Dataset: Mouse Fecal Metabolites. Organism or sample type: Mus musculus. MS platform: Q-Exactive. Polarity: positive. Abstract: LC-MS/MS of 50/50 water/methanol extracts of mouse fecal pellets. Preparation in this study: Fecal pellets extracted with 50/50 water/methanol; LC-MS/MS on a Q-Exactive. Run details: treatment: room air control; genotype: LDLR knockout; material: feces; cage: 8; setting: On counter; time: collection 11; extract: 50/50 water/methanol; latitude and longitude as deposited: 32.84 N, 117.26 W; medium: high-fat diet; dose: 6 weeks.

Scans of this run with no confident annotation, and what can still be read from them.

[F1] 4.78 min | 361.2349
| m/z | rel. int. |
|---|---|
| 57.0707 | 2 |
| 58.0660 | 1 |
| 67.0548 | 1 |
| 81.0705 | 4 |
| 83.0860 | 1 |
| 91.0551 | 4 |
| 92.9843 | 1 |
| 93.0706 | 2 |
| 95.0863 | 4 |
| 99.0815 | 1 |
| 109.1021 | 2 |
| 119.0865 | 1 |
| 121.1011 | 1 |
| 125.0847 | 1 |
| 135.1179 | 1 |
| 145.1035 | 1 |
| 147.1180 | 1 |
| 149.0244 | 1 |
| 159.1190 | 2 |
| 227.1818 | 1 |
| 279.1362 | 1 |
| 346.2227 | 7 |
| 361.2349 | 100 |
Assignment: Likely formula C20H34O4 ([M+Na]+, ion C20H34NaO4+). Confidence 0.91.
Fragment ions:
- 57.0707: C4H9+
- 67.0548: C5H7+
- 81.0705: C6H9+
- 83.0860: C6H11+
- 91.0551: C7H7+
- 93.0706: C7H9+
- 95.0863: C7H11+
- 99.0815: C6H11O+
- 109.1021: C8H13+
- 119.0865: C9H11+
- 121.1011: C9H13+
- 135.1179: C10H15+
- 147.1180: C11H15+
- 361.2349: precursor

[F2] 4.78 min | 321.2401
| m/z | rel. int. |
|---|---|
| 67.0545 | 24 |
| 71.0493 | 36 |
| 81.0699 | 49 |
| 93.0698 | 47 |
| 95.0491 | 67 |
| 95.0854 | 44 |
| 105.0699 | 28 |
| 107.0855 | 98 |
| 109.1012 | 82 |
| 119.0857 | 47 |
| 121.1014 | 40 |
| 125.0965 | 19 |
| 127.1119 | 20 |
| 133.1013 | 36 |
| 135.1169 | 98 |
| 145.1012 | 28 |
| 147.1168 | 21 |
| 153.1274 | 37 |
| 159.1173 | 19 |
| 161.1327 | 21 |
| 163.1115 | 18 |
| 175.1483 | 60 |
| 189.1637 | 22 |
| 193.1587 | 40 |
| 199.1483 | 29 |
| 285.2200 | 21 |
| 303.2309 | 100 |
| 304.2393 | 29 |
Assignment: Likely formula C20H32O3 ([M+H]+, ion C20H33O3+). Confidence 0.77.
Fragment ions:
- 67.0545: C5H7+
- 71.0493: C4H7O+
- 81.0699: C6H9+
- 93.0698: C7H9+
- 95.0491: C6H7O+
- 95.0854: C7H11+
- 105.0699: C8H9+
- 107.0855: C8H11+
- 109.1012: C8H13+
- 119.0857: C9H11+
- 121.1014: C9H13+
- 125.0965: C8H13O+ loss of C12H20O2
- 127.1119: C8H15O+ loss of C12H18O2
- 133.1013: C10H13+ loss of C10H20O3
- 135.1169: C10H15+ loss of C10H18O3
- 145.1012: C11H13+ loss of C9H20O3
- 147.1168: C11H15+ loss of C9H18O3
- 153.1274: C10H17O+ loss of C10H16O2
- 159.1173: C12H15+ loss of C8H18O3
- 161.1327: C12H17+ loss of C8H16O3
- 163.1115: C11H15O+ loss of C9H18O2
- 175.1483: C13H19+ loss of C7H14O3
- 189.1637: C14H21+ loss of C6H12O3
- 193.1587: C13H21O+ loss of C7H12O2
- 285.2200: C20H29O+ loss of 2 H2O
- 303.2309: C20H31O2+ loss of H2O
- 304.2393: C20H32O2+•

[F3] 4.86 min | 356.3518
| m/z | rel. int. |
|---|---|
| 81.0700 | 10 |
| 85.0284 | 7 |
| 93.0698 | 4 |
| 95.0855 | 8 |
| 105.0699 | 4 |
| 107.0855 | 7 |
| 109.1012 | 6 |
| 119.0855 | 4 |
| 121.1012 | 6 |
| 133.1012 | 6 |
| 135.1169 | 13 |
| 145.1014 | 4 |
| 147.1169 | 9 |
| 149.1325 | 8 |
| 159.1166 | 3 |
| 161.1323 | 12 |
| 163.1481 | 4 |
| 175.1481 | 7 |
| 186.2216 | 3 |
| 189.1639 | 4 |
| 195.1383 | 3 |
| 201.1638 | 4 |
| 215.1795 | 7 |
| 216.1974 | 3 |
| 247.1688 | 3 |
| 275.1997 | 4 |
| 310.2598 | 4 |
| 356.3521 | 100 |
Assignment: Tentative composition C22H46NO2+. Confidence 0.52.
Fragment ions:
- 81.0700: C6H9+
- 85.0284: C4H5O2+
- 93.0698: C7H9+
- 95.0855: C7H11+
- 105.0699: C8H9+
- 107.0855: C8H11+
- 109.1012: C8H13+
- 119.0855: C9H11+
- 121.1012: C9H13+
- 133.1012: C10H13+
- 135.1169: C10H15+
- 147.1169: C11H15+
- 149.1325: C11H17+
- 161.1323: C12H17+ loss of C10H29NO2
- 163.1481: C12H19+ loss of C10H27NO2
- 175.1481: C13H19+ loss of C9H27NO2
- 186.2216: C12H28N+ loss of C10H18O2
- 189.1639: C14H21+ loss of C8H25NO2
- 216.1974: C12H26NO2+ loss of C10H20
- 356.3521: precursor

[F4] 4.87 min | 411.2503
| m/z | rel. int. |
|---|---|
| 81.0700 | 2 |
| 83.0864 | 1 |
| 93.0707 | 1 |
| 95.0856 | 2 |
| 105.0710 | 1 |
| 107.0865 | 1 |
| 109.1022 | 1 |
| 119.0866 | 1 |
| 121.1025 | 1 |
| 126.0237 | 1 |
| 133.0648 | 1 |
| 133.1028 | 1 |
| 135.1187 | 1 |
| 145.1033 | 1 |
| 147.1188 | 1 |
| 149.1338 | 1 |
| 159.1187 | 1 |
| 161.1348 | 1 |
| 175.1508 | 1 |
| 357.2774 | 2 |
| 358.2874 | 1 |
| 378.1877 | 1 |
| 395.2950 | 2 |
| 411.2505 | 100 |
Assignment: Tentative composition C24H36NaO4+. A better scan would help confirm this.

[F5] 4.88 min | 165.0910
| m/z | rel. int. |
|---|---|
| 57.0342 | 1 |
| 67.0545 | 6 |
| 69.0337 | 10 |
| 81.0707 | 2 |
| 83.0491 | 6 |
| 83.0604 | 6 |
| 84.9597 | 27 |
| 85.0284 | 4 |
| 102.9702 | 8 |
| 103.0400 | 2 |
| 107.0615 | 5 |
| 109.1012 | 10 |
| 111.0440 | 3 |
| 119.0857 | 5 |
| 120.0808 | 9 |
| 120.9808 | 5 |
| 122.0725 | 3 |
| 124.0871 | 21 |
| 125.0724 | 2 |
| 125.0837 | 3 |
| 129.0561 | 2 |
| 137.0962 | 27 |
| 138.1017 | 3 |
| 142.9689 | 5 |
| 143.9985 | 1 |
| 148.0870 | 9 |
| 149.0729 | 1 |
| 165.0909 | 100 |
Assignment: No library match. No confident formula. Precursor loses CO to 137.0962, CH2O2 to 119.0857. Low-mass fragments fit 120.0808 C8H10N+, 119.0857 C9H11+, 109.1012 C8H13+, 85.0284 C4H5O2+, 81.0707 C6H9+, 67.0545 C5H7+.

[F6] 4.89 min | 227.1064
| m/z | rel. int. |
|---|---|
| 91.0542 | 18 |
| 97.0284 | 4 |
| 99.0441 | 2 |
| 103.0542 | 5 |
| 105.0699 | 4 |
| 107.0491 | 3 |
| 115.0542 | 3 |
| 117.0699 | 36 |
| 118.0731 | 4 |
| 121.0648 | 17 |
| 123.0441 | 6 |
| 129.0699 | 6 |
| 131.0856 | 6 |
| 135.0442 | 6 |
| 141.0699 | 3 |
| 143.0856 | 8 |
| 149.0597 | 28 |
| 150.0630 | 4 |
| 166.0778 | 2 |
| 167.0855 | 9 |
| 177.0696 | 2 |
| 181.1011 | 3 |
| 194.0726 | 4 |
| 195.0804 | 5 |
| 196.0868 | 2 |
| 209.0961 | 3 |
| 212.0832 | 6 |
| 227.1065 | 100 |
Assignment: [M+H]+ of C15H14O2; best candidate, uncertain: Pinosylvin methyl ether, COc1cc(O)cc(C=Cc2ccccc2)c1. Class: Stilbenes. Confidence 0.65.
Fragment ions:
- 91.0542: C7H7+ loss of C8H8O2
- 97.0284: C5H5O2+ loss of C10H10
- 99.0441: C5H7O2+ loss of C10H8
- 103.0542: C8H7+ loss of C7H8O2
- 105.0699: C8H9+ loss of C7H6O2
- 107.0491: C7H7O+ loss of C8H8O
- 115.0542: C9H7+ loss of C6H8O2
- 117.0699: C9H9+ loss of C6H6O2
- 121.0648: C8H9O+ loss of C7H6O
- 123.0441: C7H7O2+ loss of C8H8
- 129.0699: C10H9+ loss of C5H6O2
- 131.0856: C10H11+ loss of C5H4O2
- 135.0442: C8H7O2+ loss of C7H8
- 141.0699: C11H9+ loss of C4H6O2
- 143.0856: C11H11+ loss of C4H4O2
- 149.0597: C9H9O2+ loss of C6H6
- 167.0855: C13H11+ loss of C2H4O2
- 177.0696: C14H9+ loss of CH6O2
- 181.1011: C14H13+ loss of CH2O2
- 194.0726: C14H10O+•
- 195.0804: C14H11O+ loss of CH4O
- 209.0961: C15H13O+ loss of H2O
- 212.0832: C14H12O2+•
- 227.1065: precursor
Possible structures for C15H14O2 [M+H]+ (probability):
- Pinosylvin methyl ether, COc1cc(O)cc(C=Cc2ccccc2)c1: 65%
- C=C1C(OC)=CC(=O)C1C=Cc1ccccc1: 4%
- 5-methoxy-2-[(E)-2-phenylethenyl]phenol, COc1ccc(C=Cc2ccccc2)c(O)c1: 3%
- none of these: 28%

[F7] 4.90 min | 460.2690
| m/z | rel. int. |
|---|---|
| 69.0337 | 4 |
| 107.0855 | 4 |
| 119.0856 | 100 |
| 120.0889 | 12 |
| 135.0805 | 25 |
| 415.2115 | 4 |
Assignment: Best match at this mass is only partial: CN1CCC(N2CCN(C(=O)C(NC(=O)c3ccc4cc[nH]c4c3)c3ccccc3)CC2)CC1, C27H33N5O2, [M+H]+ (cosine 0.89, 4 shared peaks). No confident formula. Low-mass fragments fit 119.0856 C9H11+.

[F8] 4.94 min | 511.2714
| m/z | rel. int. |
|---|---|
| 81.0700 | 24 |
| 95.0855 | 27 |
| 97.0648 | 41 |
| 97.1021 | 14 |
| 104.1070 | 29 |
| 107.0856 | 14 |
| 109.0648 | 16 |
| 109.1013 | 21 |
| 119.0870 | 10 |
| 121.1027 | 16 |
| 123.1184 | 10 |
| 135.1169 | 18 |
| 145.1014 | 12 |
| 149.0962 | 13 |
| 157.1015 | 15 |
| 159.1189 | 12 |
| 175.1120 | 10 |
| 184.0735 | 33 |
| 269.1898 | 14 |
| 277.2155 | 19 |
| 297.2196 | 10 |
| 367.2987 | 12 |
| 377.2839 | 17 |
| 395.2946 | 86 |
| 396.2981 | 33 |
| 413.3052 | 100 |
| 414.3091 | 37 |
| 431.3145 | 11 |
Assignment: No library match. No confident formula. Precursor loses SO3 to 431.3145. Low-mass fragments fit 157.1015 C12H13+, 145.1014 C11H13+, 135.1169 C10H15+, 109.1013 C8H13+, 107.0856 C8H11+, 104.1070 C5H14NO+, 97.1021 C7H13+, 95.0855 C7H11+, 81.0700 C6H9+.

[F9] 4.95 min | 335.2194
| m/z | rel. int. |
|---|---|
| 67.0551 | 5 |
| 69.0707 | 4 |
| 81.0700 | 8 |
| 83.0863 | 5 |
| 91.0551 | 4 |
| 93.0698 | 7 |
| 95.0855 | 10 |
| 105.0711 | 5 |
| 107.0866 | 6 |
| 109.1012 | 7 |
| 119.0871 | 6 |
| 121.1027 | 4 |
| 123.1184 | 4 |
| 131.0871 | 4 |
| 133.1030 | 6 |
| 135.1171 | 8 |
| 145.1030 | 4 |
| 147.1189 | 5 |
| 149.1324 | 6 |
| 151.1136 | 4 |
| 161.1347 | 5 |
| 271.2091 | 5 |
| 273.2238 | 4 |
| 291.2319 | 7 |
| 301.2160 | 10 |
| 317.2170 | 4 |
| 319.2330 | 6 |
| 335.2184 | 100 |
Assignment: Tentative composition C18H32NaO4+.

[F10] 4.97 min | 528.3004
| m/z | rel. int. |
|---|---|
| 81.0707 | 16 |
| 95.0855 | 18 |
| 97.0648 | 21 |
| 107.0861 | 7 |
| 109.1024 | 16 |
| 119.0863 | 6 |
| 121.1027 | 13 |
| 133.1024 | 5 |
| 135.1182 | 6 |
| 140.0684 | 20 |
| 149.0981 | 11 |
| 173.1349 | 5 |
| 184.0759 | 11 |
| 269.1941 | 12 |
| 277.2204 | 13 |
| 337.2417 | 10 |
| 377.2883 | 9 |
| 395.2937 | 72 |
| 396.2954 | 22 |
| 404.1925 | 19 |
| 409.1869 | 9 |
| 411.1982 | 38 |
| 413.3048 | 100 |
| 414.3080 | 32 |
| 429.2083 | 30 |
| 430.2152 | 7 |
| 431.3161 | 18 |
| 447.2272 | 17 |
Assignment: Likely formula C27H42O7S ([M+NH4]+, ion C27H46NO7S+).

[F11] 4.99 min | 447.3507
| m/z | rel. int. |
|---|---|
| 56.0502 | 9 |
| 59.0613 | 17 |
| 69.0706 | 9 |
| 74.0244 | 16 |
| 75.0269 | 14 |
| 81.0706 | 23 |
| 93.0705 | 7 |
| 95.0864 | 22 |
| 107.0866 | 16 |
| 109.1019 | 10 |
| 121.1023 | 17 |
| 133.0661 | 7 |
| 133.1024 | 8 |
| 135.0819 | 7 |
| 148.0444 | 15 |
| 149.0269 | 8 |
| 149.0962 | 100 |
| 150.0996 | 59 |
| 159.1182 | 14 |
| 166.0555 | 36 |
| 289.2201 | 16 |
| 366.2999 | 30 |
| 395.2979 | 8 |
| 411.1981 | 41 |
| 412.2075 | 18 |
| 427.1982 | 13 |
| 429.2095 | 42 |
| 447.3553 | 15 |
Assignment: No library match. No confident formula. Low-mass fragments fit 133.1024 C10H13+, 121.1023 C9H13+, 109.1019 C8H13+, 107.0866 C8H11+, 95.0864 C7H11+, 93.0705 C7H9+, 81.0706 C6H9+, 74.0244 C2H4NO2+, 69.0706 C5H9+, 59.0613 C2H7N2+, 56.0502 C3H6N+.

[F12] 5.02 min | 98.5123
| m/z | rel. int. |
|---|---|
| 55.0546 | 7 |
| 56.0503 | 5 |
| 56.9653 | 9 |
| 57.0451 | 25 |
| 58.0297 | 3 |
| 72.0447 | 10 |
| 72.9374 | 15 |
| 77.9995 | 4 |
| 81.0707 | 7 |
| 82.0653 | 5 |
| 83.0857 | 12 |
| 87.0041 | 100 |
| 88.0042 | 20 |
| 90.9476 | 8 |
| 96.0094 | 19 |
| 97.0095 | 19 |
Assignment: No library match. No confident formula.

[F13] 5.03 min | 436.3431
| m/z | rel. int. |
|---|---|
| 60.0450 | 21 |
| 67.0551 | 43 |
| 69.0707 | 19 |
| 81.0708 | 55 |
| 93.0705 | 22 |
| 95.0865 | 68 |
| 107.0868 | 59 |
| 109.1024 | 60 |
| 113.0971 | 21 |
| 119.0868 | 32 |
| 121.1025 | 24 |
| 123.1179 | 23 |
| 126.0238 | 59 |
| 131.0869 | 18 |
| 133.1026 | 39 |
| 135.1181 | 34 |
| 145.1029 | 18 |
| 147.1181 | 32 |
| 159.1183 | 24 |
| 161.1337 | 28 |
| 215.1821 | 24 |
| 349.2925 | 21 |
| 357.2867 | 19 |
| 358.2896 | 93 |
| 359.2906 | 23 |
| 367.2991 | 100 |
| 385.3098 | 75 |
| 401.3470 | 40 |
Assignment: Tentative composition C26H46NO4+.

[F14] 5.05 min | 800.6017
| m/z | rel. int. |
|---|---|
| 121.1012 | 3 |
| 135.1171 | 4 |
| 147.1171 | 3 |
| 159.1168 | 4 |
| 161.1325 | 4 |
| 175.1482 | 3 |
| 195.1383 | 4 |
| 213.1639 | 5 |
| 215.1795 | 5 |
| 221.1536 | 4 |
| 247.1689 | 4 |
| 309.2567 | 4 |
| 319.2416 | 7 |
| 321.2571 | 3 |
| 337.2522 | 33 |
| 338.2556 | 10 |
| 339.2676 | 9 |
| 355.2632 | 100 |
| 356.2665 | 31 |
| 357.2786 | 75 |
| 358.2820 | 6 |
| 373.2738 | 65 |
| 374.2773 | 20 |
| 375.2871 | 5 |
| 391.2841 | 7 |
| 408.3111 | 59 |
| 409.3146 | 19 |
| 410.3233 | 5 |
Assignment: Tentative composition C48H82NO8+. Another ion of the same compound would help confirm this. Confidence 0.80.
Fragment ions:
- 135.1171: C10H15+
- 161.1325: C12H17+
- 213.1639: C16H21+
- 215.1795: C16H23+
- 309.2567: C23H33+
- 319.2416: C24H31+
- 337.2522: C24H33O+
- 339.2676: C24H35O+
- 355.2632: C24H35O2+
- 357.2786: C24H37O2+
- 373.2738: C24H37O3+
- 375.2871: C24H39O3+
- 391.2841: C24H39O4+
- 408.3111: C24H42NO4+

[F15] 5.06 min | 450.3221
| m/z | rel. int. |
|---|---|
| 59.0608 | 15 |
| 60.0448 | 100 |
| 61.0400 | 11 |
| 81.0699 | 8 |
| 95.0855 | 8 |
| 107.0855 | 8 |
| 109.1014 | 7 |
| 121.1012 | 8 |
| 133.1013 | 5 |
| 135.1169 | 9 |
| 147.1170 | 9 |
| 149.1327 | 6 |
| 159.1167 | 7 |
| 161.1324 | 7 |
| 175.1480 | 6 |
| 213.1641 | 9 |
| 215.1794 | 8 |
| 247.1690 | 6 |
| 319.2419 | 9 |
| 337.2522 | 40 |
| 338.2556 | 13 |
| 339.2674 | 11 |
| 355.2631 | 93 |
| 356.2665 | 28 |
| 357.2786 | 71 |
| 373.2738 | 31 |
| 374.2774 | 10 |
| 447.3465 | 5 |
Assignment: Tentative composition C26H44NO5+. Class: Steroids and steroid derivatives. Confidence 0.90.
Fragment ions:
- 81.0699: C6H9+
- 95.0855: C7H11+
- 107.0855: C8H11+
- 109.1014: C8H13+
- 121.1012: C9H13+
- 133.1013: C10H13+
- 135.1169: C10H15+
- 147.1170: C11H15+
- 149.1327: C11H17+
- 159.1167: C12H15+
- 161.1324: C12H17+
- 175.1480: C13H19+
- 213.1641: C16H21+
- 215.1794: C16H23+
- 247.1690: C16H23O2+
- 319.2419: C24H31+ loss of C2H13NO5
- 337.2522: C24H33O+ loss of C2H11NO4
- 339.2674: C24H35O+ loss of C2H9NO4
- 355.2631: C24H35O2+ loss of C2H9NO3
- 357.2786: C24H37O2+ loss of C2H7NO3
- 373.2738: C24H37O3+ loss of C2H7NO2

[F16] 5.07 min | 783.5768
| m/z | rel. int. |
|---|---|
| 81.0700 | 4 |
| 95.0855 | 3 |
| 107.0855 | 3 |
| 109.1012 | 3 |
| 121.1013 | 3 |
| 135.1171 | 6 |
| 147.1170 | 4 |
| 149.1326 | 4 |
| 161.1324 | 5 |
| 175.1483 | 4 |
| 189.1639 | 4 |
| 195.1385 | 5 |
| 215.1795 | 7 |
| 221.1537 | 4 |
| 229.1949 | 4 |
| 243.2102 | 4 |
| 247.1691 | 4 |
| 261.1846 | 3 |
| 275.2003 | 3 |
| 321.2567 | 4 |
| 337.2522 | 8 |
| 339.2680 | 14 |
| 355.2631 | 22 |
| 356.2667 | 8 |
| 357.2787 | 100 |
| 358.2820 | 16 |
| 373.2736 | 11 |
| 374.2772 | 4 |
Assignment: Tentatively CC(CCC(=O)O)C1CCC2C3C(O)CC4CC(OC(=O)CCC(C)C5CCC6C7C(O)CC8CC(O)CCC8(C)C7CC(O)C56C)CCC4(C)C3CCC12C or a related isomer (C48H78O8, [M+H]+). Confidence 0.51.
Fragment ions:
- 81.0700: C6H9+
- 135.1171: C10H15+
- 147.1170: C11H15+
- 149.1326: C11H17+
- 161.1324: C12H17+
- 175.1483: C13H19+
- 195.1385: C12H19O2+
- 215.1795: C16H23+
- 221.1537: C14H21O2+
- 229.1949: C17H25+
- 247.1691: C16H23O2+
- 321.2567: C24H33+
- 337.2522: C24H33O+
- 339.2680: C24H35O+
- 355.2631: C24H35O2+
- 357.2787: C24H37O2+
- 373.2736: C24H37O3+
Possible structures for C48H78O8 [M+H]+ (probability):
- CC(CCC(=O)O)C1CCC2C3C(O)CC4CC(OC(=O)CCC(C)C5CCC6C7C(O)CC8CC(O)CCC8(C)C7CC(O)C56C)CCC4(C)C3CCC12C: 38%
- CC(CCC(=O)OC1CCC2(C)C(C1)CC(O)C1C2CC(O)C2(C)C(C(C)CCC(=O)O)CCC12)C1CCC2C3CCC4CC(O)CCC4(C)C3CC(O)C12C: 10%
- CC(CCC(=O)OC1CCC2(C)C(C1)CC(O)C1C2CC(O)C2(C)C(C(C)CCC(=O)O)CCC12)C1CCC2C3C(O)CC4CC(O)CCC4(C)C3CCC12C: 7%
- none of these: 45%

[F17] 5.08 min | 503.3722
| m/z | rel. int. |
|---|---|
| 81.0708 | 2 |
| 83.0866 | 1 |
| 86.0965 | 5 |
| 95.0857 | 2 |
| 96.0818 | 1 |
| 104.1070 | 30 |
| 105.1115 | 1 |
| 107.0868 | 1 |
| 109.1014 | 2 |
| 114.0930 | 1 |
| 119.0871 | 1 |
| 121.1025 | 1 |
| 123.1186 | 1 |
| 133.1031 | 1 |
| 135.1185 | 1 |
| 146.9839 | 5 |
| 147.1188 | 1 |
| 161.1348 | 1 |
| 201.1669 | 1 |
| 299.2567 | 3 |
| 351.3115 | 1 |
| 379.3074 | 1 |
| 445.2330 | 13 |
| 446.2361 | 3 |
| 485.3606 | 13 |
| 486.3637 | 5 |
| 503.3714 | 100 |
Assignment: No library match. No confident formula. Precursor loses H2O to 485.3606. Low-mass fragments fit 109.1014 C8H13+, 104.1070 C5H14NO+, 95.0857 C7H11+, 86.0965 C5H12N+, 81.0708 C6H9+.

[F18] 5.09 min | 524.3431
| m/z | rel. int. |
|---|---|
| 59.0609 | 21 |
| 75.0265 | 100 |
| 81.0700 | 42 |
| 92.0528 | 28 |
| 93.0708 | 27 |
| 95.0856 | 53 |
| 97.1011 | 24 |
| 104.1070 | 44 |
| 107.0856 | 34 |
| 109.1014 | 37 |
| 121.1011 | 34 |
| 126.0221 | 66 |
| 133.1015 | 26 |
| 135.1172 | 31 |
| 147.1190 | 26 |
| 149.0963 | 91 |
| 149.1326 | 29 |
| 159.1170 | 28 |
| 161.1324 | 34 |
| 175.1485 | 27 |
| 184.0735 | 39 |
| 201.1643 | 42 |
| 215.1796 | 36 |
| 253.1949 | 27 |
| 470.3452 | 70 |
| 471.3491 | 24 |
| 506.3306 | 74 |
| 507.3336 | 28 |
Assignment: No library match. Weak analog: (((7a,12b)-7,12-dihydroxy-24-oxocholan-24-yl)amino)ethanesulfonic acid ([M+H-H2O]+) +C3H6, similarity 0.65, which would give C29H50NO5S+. Formula candidates: C29H50NO5S+, score 0.38. Precursor loses H2O to 506.3306. Low-mass fragments fit 161.1324 C12H17+, 159.1170 C12H15+, 149.1326 C11H17+, 135.1172 C10H15+, 133.1015 C10H13+, 121.1011 C9H13+, 109.1014 C8H13+, 107.0856 C8H11+, 104.1070 C5H14NO+, 97.1011 C7H13+, 95.0856 C7H11+, 93.0708 C7H9+, 81.0700 C6H9+, 59.0609 C2H7N2+.

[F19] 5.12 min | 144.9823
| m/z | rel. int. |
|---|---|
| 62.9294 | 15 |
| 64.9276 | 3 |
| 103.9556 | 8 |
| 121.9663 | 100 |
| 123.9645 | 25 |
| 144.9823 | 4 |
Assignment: Reads as inorganic or metal-containing ion. Confidence 0.80.
